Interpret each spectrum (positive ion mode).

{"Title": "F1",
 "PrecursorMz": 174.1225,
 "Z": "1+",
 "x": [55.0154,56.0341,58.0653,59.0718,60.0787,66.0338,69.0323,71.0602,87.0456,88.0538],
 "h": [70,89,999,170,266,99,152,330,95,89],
 "ann": ["","","C3H8N+","","","C4H4N+","","C3H7N2+","",""]}
Annotation: Ion formula probably C7H16N3O2+. Confidence 0.83. Elutes at 4.1 min.

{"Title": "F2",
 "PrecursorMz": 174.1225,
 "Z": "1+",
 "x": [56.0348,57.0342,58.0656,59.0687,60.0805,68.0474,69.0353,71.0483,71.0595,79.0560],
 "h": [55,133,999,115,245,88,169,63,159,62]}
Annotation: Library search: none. Ranked ion formulas (unconfirmed): C7H16N3O2+ 0.13. By mass alone: 71.0595 C3H7N2+, 60.0805 C3H10N+, 58.0656 C3H8N+, 57.0342 C3H5O+. Elutes at 2.1 min.

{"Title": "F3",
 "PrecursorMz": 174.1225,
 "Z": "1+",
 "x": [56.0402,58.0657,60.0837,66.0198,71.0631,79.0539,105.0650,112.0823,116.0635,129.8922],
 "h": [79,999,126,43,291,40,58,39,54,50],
 "ann": ["","C3H8N+","","","","C6H7+ (loss of CH9N3O2)","C3H9N2O2+ (loss of C4H7N)","","",""]}
Annotation: Ion formula probably C7H16N3O2+. This scan alone may not settle the call. Confidence 0.67. Elutes at 2.9 min.

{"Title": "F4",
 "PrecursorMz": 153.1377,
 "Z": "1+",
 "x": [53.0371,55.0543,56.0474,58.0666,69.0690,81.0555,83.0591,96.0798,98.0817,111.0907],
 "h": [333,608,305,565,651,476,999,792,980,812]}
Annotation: The ion is C9H17N2+. Some main peaks are unassigned, so the spectrum may be mixed. Elutes at 3.8 min.

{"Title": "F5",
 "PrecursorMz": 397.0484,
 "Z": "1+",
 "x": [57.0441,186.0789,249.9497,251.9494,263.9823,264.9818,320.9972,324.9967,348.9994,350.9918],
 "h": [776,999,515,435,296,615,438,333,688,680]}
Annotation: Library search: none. No confident formula. By mass alone: 57.0441 C2H5N2+. Elutes at 1.2 min.

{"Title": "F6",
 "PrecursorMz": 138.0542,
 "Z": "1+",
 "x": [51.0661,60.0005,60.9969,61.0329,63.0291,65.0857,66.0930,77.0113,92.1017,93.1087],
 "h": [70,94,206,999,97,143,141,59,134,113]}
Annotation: The ion is C7H8NO2+. This scan alone may not settle the call. Some main peaks are unassigned, so the spectrum may be mixed. Elutes at 0.5 min.

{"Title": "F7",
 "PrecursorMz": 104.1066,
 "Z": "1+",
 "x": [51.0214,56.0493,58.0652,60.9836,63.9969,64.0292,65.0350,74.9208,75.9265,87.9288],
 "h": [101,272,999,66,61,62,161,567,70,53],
 "ann": ["","C3H6N+ (loss of C2H8O)","C3H8N+ dimethyliminium","","","","","","",""]}
Annotation: [M]+ of C5H14NO, probably Choline, C[N+](C)(C)CCO. This scan alone may not settle the call. Confidence 0.80. Elutes at 2.1 min.
Structure candidates for C5H14NO [M]+, most likely first: Choline, C[N+](C)(C)CCO: 80%; something else: 20%

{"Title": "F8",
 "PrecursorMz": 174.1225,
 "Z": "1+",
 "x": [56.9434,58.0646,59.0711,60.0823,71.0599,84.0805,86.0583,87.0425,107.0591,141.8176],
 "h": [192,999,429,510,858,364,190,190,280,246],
 "ann": ["","C3H8N+","","","C3H7N2+","C5H10N+ (loss of C2H6N2O2)","","","C6H7N2+ (loss of CH9NO2)",""]}
Annotation: Ion formula probably C7H16N3O2+. Confidence 0.83. Elutes at 3.7 min.

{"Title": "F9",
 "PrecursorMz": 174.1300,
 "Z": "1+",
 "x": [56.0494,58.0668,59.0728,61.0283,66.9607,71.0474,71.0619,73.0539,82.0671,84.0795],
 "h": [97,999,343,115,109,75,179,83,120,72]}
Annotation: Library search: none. No confident formula. By mass alone: 84.0795 C5H10N+, 56.0494 C3H6N+. Elutes at 1.6 min.

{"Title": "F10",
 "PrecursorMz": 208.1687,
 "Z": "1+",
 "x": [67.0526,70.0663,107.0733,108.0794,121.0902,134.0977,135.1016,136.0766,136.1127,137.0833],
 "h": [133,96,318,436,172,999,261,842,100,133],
 "ann": ["","C4H8N+","","C7H10N+","","C9H12N+ (loss of C4H10O)","","C8H10NO+ (loss of C5H12)","C9H14N+ (loss of C4H8O)",""]}
Annotation: Likely formula C13H21NO ([M+H]+, ion C13H22NO+). Confidence 0.81. Elutes at 1.2 min.

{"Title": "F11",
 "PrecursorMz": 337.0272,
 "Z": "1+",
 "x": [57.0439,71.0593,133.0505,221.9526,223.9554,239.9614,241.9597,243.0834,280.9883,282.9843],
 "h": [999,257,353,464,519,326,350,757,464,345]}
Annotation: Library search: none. No confident formula. By mass alone: 71.0593 C3H7N2+, 57.0439 C2H5N2+. Elutes at 1.0 min.

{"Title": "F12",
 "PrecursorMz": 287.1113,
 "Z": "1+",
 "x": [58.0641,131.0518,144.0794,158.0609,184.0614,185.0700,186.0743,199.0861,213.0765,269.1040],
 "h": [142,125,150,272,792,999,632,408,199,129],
 "ann": ["C3H8N+","","C10H10N+","C10H8NO+","","C11H9N2O+","","C12H11N2O+ (loss of C2H4N2O2)","C11H9N4O+ (loss of C3H6O2)","C14H13N4O2+ (loss of H2O)"]}
Annotation: Ion formula probably C14H15N4O3+. This scan alone may not settle the call. Confidence 0.70. Elutes at 0.8 min.

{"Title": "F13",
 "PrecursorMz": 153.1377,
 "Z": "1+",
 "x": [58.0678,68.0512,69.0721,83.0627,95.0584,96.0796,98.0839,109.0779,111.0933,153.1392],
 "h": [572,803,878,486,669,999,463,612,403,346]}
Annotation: Ion formula probably C9H17N2+. Some main peaks are unassigned, so the spectrum may be mixed. Elutes at 2.0 min.

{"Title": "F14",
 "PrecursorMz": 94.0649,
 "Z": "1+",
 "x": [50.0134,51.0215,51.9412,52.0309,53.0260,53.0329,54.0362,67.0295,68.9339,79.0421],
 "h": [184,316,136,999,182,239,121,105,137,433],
 "ann": ["","C4H3+ (loss of C2H5N)","","","","","","","",""]}
Annotation: Likely formula C6H7N ([M+H]+, ion C6H8N+). This scan alone may not settle the call. Confidence 0.82. Elutes at 1.7 min.
Structure candidates for C6H7N [M+H]+, most likely first: 2-Methylpyridine, Cc1ccccn1: 17%; Aniline, Nc1ccccc1: 9%; 3-Methylpyridine, Cc1cccnc1: 6%; 4-Methylpyridine, Cc1ccncc1: 3%; something else: 65%

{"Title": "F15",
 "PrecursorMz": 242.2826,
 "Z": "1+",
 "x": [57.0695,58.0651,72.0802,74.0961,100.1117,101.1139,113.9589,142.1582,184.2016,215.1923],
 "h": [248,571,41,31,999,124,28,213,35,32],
 "ann": ["C4H9+","C3H8N+","C4H10N+","","C6H14N+","","","C9H20N+","",""]}
Annotation: Tentatively Tetrabutylammonium, CCCC[N+](CCCC)(CCCC)CCCC (C16H36N, [M]+). Confidence 0.57. Elutes at 2.5 min.
Structure candidates for C16H36N [M]+, most likely first: Tetrabutylammonium, CCCC[N+](CCCC)(CCCC)CCCC: 57%; something else: 43%

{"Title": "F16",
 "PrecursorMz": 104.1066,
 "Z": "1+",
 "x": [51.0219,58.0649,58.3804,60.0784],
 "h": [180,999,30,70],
 "ann": ["","C3H8N+ (loss of C2H6O)","",""]}
Annotation: The ion is C5H14NO+. Confidence 1.00. Elutes at 2.9 min.

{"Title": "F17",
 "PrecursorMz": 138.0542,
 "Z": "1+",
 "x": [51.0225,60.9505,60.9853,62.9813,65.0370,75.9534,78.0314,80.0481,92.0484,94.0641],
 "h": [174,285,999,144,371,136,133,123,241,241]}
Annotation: The ion is C7H8NO2+. Some main peaks are unassigned, so the spectrum may be mixed. Elutes at 1.0 min.

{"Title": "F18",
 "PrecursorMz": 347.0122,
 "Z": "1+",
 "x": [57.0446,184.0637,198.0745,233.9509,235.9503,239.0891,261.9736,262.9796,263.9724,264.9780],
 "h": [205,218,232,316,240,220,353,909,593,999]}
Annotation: Reads as inorganic or metal-containing ion. Confidence 0.80. Elutes at 1.1 min.

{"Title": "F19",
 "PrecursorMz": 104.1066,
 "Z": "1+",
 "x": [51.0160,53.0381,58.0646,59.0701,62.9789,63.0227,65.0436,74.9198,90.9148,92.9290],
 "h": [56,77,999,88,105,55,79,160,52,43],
 "ann": ["","C4H5+ (loss of CH9NO)","C3H8N+ (loss of C2H6O)","","","","","","",""]}
Annotation: The ion is C5H14NO+. This scan alone may not settle the call. Confidence 0.98. Elutes at 2.8 min.

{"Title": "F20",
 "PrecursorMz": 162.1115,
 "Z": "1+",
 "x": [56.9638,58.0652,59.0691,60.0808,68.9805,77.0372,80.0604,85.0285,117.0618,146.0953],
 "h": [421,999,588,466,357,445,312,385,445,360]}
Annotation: The ion is C7H16NO3+. Some main peaks are unassigned, so the spectrum may be mixed. Elutes at 2.6 min.

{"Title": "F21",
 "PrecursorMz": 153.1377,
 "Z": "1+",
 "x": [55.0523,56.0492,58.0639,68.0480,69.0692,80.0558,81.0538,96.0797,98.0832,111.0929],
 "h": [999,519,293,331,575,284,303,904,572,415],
 "ann": ["","C3H6N+ (loss of C6H11N)","C3H8N+ (loss of C6H9N)","C4H6N+ (loss of C5H11N)","C5H9+ (loss of C4H8N2)","","","C6H10N+ (loss of C3H7N)","","C6H11N2+ (loss of C3H6)"]}
Annotation: The ion is C9H17N2+. Confidence 0.99. Elutes at 4.4 min.

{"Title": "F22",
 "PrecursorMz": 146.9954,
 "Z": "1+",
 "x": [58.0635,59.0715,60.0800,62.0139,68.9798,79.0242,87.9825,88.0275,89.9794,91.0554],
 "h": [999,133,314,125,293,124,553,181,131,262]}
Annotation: Reads as inorganic or metal-containing ion. This scan alone may not settle the call. Confidence 0.78. Elutes at 1.1 min.

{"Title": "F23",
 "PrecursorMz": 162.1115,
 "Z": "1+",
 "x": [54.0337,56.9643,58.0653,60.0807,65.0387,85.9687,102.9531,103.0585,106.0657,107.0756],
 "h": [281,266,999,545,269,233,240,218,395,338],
 "ann": ["C3H4N+","","C3H8N+","C3H10N+","C5H5+ (loss of C2H11NO3)","","","","",""]}
Annotation: Ion formula probably C7H16NO3+. Confidence 0.80. Elutes at 2.2 min.

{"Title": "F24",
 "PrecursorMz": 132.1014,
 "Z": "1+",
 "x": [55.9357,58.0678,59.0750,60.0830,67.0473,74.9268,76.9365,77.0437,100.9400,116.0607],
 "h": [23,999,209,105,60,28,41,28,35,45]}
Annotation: The ion is C6H14NO2+. This scan alone may not settle the call. Some main peaks are unassigned, so the spectrum may be mixed. Elutes at 3.5 min.

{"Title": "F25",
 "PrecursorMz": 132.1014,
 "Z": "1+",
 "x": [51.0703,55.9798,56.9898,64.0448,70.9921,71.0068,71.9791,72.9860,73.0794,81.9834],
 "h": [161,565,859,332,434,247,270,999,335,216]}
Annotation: The ion is C6H14NO2+. Some main peaks are unassigned, so the spectrum may be mixed. Elutes at 0.6 min.

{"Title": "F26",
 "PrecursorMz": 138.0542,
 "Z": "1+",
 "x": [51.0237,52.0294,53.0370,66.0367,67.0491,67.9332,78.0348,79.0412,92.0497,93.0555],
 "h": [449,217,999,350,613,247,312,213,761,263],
 "ann": ["C4H3+ (loss of C3H5NO2)","","C4H5+ (loss of C3H3NO2)","","","","C5H4N+ (loss of C2H4O2)","","C6H6N+ (loss of CH2O2)",""]}
Annotation: Tentatively Trigonelline, C[n+]1cccc(C(=O)[O-])c1 or a related isomer (C7H8NO2, [M]+). Confidence 0.64. Elutes at 4.0 min.
Structure candidates, most likely first: Trigonelline, C[n+]1cccc(C(=O)[O-])c1 as [M]+: 46%; Homarine, C[n+]1ccccc1C(=O)[O-] as [M+H]+: 22%; something else: 32%

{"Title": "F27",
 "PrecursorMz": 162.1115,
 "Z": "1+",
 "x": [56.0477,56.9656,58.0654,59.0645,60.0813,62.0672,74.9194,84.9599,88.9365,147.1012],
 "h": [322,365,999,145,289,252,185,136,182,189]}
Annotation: The ion is C7H16NO3+. Elutes at 1.6 min.

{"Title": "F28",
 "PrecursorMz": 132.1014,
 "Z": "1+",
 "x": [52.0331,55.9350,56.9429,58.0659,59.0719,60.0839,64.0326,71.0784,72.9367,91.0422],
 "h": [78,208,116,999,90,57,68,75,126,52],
 "ann": ["","","","C3H8N+ (loss of C3H6O2)","","","","","",""]}
Annotation: Likely formula C6H13NO2 ([M+H]+, ion C6H14NO2+). Class: Carboxylic acids and derivatives. Confidence 0.71. Elutes at 0.9 min.

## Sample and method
Study design: The study prioritised one sponge extract containing a new alkaloid family.
Run type: standard
Method: UPLC-QTOF MS/MS, Agilent 6545
Study: Marine Specimens Lab
